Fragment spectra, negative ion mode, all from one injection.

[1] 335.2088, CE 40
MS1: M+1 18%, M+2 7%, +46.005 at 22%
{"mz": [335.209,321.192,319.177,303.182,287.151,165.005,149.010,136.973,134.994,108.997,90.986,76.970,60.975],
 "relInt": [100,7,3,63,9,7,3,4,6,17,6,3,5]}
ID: Neutral losses: CH4O to 303.182. Ranked ion formulas (unconfirmed): C16H31O7- 0.89. The first would be C16H32O7 as [M-H]-. Under C16H31O7-: peaks explained: 321.192 C15H29O7-, 319.177 C15H27O7-, 303.182 C15H27O6-, 287.151 C14H23O6-, 165.005 C4H5O7-, 149.010 C4H5O6-, 136.973 C2HO7-, 134.994 C3H3O6-. It comes off at 16.5 min.

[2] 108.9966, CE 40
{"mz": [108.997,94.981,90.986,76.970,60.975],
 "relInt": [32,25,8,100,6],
 "annotation": ["C2H5O3S- (precursor)","CH3O3S-","C2H3O2S-","CHO2S-","CHOS-"]}
ID: Ion C2H5O3S-, likely [M-H]- of C2H6O3S; structure open. This scan alone may not settle the call. Confidence 0.81. It comes off at 16.5 min.
Possible structures for C2H6O3S [M-H]- (probability): C=S(=O)(O)OC: 0.18 | Methyl methanesulfonate, COS(C)(=O)=O: 0.04 | none of these: 0.78

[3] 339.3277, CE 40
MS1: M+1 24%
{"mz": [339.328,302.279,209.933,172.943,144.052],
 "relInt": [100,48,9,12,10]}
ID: Composition C22H43O2-; not identified further. It comes off at 16.5 min.

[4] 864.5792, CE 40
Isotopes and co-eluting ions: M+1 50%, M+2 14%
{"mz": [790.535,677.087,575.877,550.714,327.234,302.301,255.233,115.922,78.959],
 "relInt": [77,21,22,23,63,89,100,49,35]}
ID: Composition C48H83NO10P-; not identified further. This scan alone may not settle the call. It comes off at 16.5 min.

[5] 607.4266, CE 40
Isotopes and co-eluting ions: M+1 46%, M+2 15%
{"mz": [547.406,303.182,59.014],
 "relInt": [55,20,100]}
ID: Neutral losses: C2H4O2 to 547.406. Ranked ion formulas (unconfirmed): C32H63O8S- 0.44. It comes off at 16.5 min.

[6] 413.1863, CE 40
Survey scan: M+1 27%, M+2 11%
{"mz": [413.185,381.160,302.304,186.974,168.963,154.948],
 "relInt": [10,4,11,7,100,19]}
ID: Ranked ion formulas (unconfirmed): C17H33O9S- 0.15. It comes off at 16.5 min.

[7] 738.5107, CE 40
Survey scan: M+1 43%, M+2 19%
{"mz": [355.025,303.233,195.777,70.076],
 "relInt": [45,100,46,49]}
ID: Ion C41H73NO8P-, likely [M-H]- of C41H74NO8P; structure open. It comes off at 16.5 min.

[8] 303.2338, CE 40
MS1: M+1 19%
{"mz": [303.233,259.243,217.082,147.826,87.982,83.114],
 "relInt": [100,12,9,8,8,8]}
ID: Composition C20H31O2-; not identified further. Possibly formed in the source. It comes off at 16.5 min.

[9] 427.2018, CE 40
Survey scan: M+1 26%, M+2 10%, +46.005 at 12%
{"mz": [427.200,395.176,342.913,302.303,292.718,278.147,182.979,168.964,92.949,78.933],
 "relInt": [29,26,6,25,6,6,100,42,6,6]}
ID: Neutral losses: CH4O to 395.176. Ranked ion formulas (unconfirmed): C18H35O9S- 0.15. It comes off at 16.5 min.

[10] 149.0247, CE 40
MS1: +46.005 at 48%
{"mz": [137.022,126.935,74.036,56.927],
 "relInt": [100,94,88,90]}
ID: Tentative composition C8H5O3-. It comes off at 16.5 min.

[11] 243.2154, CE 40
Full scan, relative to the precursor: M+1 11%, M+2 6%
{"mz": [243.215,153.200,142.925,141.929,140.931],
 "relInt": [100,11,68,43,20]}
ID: Tentative composition C15H29O2-. What was isolated is the M+2 isotope of that ion. It comes off at 16.5 min.

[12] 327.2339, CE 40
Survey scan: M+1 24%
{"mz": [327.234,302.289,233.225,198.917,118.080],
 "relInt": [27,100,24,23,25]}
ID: Tentative composition C22H31O2-. Possibly formed in the source. Some main peaks are unassigned, so the spectrum may be mixed. It comes off at 16.5 min.

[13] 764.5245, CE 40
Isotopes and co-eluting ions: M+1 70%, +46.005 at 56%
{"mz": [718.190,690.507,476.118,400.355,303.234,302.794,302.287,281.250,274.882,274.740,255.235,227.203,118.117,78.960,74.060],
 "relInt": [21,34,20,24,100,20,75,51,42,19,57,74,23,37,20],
 "annotation": ["","","","","C20H31O2-","","C21H36N-","C18H33O2-","","","","C14H27O2-","","O3P-",""]}
ID: Ion C43H75NO8P-, likely [M-H]- of C43H76NO8P; structure open. Class: Glycerophospholipids. Confidence 0.76. It comes off at 16.5 min.

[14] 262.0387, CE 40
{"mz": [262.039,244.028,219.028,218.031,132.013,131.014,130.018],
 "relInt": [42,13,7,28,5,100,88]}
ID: Reads as metal adduct ion. Confidence 0.60. It comes off at 16.6 min.

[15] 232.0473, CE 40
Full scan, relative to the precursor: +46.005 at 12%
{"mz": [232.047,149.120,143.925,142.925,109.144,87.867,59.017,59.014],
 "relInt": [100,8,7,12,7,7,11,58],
 "annotation": ["C8H10NO7- (precursor)","","","","","","","C2H3O2-"]}
ID: Tentative composition C8H10NO7-. This scan alone may not settle the call. Confidence 0.69. It comes off at 16.6 min.
Possible structures for C8H11NO7 [M-H]- (probability): 2,3-diacetyloxy-4-amino-4-oxobutanoic acid, CC(=O)OC(C(N)=O)C(OC(C)=O)C(=O)O: 0.15 | CC(=O)OC1COC2C(O[N+](=O)[O-])COC12: 0.03 | none of these: 0.82

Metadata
Sample origin: Mus musculus
MS platform: Thermo Q Exactive HF hybrid Orbitrap
Genotype: Shank3b knockout
Material: anterior cingulate cortex
Sample: treatment: KO; sample source: Anterior Cingulate Cortex
Title: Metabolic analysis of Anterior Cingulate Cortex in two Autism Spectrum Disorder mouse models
